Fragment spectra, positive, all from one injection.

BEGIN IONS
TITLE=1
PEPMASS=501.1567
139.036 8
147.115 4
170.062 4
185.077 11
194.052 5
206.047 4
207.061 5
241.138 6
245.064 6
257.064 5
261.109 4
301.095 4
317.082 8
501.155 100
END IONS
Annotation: Likely formula C20H30O13 ([M+Na]+, ion C20H30NaO13+). Another ion of the same compound would help confirm this. Confidence 0.86. RT 3.1 min.
Peaks: 501.155: C20H30NaO13+ precursor | 317.082: C11H18NaO9+ | 261.109: C13H18NaO4+ | 207.061: C9H12NaO4+ | 185.077: C7H14NaO4+ | 139.036: C5H8NaO3+

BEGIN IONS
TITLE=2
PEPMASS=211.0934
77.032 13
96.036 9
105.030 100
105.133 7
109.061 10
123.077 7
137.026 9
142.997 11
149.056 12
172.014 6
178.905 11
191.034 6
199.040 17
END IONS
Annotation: Ion formula probably C9H16NaO4+. Confidence 0.73. RT 1.2 min.
Peaks: 123.077: C6H12NaO+ | 105.030: C5H6NaO+
Possible structures for C9H16O4 [M+Na]+ (probability): 7-ethoxy-7-oxoheptanoic acid, CCOC(=O)CCCCCC(=O)O 11% | 6-propanoyloxyhexanoic acid, CCC(=O)OCCCCCC(=O)O (in silico) 4% | none of these 85%

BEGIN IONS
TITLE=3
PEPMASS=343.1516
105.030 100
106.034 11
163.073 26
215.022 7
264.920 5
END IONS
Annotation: Ion formula C20H23O5+; adduct and structure open. Some main peaks are unassigned, so the spectrum may be mixed. RT 0.6 min.

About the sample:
Sample origin: Homo sapiens
MS platform: maXis
Study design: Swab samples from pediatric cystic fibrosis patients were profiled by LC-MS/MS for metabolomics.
Method: maXis LC-MS/MS
Clinical group: pediatric cystic fibrosis
Data set: Pediatric CF samples
Keywords: Cystic fibrosis, pediatric
